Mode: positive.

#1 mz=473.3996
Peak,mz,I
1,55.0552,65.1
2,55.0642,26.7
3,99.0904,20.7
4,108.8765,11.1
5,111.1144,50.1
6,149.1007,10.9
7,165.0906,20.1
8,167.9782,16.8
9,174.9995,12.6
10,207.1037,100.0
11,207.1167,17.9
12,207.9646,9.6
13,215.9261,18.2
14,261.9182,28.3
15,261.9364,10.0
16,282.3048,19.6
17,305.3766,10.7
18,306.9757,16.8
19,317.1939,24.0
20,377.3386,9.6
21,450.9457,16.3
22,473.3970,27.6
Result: Ion formula probably C31H53O3+. Some main peaks are unassigned, so the spectrum may be mixed. Retention 0.1 min.

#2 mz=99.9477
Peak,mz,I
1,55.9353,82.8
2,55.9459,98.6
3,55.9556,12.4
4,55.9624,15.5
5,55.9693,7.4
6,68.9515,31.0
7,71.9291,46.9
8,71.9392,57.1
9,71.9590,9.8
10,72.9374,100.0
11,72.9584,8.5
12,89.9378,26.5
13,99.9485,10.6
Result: Reads as inorganic or metal-containing ion. Retention 0.6 min.

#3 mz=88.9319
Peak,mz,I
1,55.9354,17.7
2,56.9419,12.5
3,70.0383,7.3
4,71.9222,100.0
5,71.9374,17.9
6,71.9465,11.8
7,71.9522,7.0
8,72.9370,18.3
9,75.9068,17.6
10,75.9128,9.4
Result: Reads as inorganic or metal-containing ion. This scan alone may not settle the call. Retention 0.6 min.

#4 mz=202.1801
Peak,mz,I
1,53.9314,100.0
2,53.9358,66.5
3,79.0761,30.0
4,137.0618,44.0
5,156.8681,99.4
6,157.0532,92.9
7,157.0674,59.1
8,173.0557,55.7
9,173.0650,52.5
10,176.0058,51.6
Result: The ion is C11H24NO2+. Some main peaks are unassigned, so the spectrum may be mixed. Retention 0.8 min.

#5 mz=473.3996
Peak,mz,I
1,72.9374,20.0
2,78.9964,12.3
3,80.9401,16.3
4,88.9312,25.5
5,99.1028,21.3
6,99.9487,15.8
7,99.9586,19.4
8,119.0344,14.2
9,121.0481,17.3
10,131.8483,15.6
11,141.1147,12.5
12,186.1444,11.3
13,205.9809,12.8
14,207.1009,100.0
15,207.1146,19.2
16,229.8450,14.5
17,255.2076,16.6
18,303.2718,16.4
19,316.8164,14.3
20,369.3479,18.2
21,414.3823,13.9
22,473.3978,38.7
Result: Tentatively alpha-TOCHOPHERYL ACETATE, CC(=O)Oc1c(C)c(C)c2c(c1C)CCC(C)(CCCC(C)CCCC(C)CCCC(C)C)O2 or a related isomer (C31H52O3, [M+H]+). Some main peaks are unassigned, so the spectrum may be mixed. Retention 0.9 min.

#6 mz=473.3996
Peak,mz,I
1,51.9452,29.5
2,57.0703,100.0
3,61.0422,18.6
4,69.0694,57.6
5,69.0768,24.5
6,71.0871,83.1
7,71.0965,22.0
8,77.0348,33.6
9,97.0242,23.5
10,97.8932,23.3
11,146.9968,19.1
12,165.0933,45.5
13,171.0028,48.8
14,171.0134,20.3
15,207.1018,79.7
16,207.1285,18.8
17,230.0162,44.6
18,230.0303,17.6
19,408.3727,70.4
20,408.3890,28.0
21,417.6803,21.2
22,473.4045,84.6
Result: Unknown. Retention 2.2 min.

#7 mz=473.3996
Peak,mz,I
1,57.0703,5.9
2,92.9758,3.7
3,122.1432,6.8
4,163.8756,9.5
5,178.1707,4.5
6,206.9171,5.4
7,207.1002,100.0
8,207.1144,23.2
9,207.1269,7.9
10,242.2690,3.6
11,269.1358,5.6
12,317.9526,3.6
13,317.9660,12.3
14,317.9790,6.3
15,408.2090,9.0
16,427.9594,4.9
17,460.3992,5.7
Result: Tentatively alpha-TOCHOPHERYL ACETATE, CC(=O)Oc1c(C)c(C)c2c(c1C)CCC(C)(CCCC(C)CCCC(C)CCCC(C)C)O2 or a related isomer (C31H52O3, [M+H]+). Likely class: Prenol lipids. Retention 2.8 min.
Annotated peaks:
m/z 57.0703 C4H9+
m/z 207.1002 C12H15O3+
Candidates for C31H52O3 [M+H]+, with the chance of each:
alpha-TOCHOPHERYL ACETATE, CC(=O)Oc1c(C)c(C)c2c(c1C)CCC(C)(CCCC(C)CCCC(C)CCCC(C)C)O2: 0.54
other: 0.46

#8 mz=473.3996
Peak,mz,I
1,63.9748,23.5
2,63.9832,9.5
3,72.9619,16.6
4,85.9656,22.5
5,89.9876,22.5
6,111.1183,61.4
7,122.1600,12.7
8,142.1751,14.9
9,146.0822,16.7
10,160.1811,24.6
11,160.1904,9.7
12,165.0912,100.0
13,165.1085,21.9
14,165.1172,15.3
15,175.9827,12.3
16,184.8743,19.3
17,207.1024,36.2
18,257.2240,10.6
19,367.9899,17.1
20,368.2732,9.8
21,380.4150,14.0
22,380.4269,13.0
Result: Tentatively alpha-TOCHOPHERYL ACETATE, CC(=O)Oc1c(C)c(C)c2c(c1C)CCC(C)(CCCC(C)CCCC(C)CCCC(C)C)O2 or a related isomer (C31H52O3, [M+H]+). Some main peaks are unassigned, so the spectrum may be mixed. Retention 3.6 min.

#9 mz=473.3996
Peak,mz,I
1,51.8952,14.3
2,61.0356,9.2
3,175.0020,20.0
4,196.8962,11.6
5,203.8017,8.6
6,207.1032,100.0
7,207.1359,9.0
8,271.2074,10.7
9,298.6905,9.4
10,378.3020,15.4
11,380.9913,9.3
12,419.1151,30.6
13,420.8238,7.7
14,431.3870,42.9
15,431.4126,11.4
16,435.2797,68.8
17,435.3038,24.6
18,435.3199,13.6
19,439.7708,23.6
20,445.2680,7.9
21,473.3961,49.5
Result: The ion is C31H53O3+. Some main peaks are unassigned, so the spectrum may be mixed. Retention 4.1 min.

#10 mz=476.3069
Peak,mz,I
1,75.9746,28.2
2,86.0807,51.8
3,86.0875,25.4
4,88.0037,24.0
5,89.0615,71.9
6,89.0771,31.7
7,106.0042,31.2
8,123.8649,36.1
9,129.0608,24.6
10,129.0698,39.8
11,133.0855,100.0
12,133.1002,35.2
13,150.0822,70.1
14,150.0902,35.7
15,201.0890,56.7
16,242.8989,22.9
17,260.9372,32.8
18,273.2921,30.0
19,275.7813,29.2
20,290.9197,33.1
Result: Ion formula probably C20H46NO11+. Some main peaks are unassigned, so the spectrum may be mixed. Retention 4.6 min.

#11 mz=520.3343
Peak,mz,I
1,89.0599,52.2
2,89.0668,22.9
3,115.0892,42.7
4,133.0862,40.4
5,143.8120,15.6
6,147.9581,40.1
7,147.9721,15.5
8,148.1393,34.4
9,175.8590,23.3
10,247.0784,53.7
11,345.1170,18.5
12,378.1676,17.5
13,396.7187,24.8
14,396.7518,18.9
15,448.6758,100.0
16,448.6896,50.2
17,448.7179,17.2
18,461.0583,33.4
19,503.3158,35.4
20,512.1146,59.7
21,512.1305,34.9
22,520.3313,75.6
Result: Ion formula probably C22H50NO12+. Some main peaks are unassigned, so the spectrum may be mixed. Retention 4.8 min.

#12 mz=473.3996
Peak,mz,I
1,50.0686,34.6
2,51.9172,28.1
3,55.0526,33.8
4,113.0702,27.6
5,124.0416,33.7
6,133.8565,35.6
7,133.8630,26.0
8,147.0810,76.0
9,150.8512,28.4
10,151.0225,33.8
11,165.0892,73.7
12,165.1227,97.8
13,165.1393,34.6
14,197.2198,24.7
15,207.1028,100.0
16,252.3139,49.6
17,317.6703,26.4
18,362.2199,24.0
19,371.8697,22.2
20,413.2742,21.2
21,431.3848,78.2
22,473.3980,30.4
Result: The ion is C31H53O3+. This scan alone may not settle the call. Some main peaks are unassigned, so the spectrum may be mixed. Retention 6.1 min.

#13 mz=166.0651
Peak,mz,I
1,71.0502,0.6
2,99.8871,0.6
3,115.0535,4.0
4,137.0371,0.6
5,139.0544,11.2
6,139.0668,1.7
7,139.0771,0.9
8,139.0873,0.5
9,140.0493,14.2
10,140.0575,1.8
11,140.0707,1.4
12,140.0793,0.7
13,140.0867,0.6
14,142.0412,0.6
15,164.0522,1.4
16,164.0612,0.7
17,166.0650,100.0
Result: Ion C12H8N+, likely [M+H]+ of C12H7N; structure open. Retention 6.6 min.
Annotated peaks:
m/z 139.0544 C11H7+ (HCN lost)
m/z 140.0493 C10H6N+ (C2H2 lost)
Candidates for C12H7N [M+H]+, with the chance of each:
3,4-didehydro-9H-carbazole, c1ccc2[nH]c3ccccc3c2c#1: 0.09
7,8-didehydro-9H-carbazole, c1ccc2c(c#1)[nH]c1ccccc12: 0.03
benzo[g]indole, C1=Cc2ccc3ccccc3c2N=1: 0.03
other: 0.85

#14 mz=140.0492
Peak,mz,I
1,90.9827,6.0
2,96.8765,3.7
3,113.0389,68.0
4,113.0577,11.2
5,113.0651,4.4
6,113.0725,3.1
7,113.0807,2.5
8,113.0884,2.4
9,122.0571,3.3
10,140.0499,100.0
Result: Losses from the precursor: HCN to 113.0389. Candidate ion formulas, none certain: C10H6N+, score 0.82. Retention 6.7 min.

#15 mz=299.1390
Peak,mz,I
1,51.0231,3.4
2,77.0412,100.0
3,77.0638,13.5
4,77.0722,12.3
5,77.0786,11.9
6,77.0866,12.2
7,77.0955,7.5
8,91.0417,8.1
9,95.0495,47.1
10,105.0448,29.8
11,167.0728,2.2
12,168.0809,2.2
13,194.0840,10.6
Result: Not annotated. Retention 6.8 min.

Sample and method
Organism or sample type: Bacillus subtilis
Acquired on: 6545 Q-TOF LC/MS
Preparation in this study: Culture extracts analysed by LC-MS/MS on an Agilent 6545 Q-TOF.
Strain: NCIB 3610
Title: Bacillus subtilis 3610 TTC induction preliminary results v1
Accession: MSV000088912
